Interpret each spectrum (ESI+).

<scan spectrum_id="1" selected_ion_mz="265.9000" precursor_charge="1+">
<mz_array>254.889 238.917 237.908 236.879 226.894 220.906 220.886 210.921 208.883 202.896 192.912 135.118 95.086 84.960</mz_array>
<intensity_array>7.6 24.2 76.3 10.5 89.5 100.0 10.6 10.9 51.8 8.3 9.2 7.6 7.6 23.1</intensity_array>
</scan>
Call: Likely inorganic or metal-containing ion. RT = 12.1 min

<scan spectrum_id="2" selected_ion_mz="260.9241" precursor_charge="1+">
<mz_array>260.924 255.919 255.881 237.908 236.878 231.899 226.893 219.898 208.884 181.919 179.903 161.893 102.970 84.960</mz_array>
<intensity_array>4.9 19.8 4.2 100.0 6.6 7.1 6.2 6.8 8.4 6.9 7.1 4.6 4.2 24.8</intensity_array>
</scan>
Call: Likely inorganic or metal-containing ion. RT = 12.0 min

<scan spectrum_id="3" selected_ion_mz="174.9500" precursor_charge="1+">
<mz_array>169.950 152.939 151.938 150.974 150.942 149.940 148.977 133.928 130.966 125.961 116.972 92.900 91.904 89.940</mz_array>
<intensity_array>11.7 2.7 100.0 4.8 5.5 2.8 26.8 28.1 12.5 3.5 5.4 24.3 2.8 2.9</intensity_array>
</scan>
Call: Likely inorganic or metal-containing ion. RT = 12.0 min

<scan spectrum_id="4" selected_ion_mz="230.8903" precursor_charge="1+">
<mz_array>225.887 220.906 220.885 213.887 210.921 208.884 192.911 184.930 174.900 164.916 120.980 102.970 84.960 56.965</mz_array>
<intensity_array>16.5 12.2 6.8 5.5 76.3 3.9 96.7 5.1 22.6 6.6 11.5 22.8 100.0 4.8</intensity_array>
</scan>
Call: Likely inorganic or metal-containing ion. RT = 12.0 min

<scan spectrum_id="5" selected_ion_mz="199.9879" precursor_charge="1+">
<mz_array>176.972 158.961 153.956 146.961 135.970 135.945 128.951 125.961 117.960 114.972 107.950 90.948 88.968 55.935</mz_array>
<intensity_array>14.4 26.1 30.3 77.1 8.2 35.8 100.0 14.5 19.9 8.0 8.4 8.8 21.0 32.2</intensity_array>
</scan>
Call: Likely inorganic or metal-containing ion. RT = 12.0 min

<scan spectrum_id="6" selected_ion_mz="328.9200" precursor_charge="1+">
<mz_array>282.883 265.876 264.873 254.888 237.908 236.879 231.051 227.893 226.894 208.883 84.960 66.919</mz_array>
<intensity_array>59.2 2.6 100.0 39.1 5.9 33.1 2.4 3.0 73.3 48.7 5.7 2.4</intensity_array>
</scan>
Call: Likely inorganic or metal-containing ion. RT = 12.0 min

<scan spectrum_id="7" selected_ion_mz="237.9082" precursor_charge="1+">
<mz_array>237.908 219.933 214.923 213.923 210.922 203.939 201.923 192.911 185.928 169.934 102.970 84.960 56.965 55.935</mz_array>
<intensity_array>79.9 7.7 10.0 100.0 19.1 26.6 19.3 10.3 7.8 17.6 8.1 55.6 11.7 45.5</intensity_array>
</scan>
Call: Likely inorganic or metal-containing ion. RT = 12.0 min

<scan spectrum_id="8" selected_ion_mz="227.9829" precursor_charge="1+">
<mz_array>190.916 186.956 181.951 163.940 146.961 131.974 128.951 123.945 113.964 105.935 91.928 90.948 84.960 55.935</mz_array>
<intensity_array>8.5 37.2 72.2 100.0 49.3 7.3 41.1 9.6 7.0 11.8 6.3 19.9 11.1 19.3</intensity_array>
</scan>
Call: Likely inorganic or metal-containing ion. RT = 12.0 min

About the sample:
Sample origin: Mus musculus
MS platform: Q Exactive
Extract: methanol-water (1:1)
Method: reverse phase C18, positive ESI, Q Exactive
Dataset: ABX 3D Mouse Plates 1-16
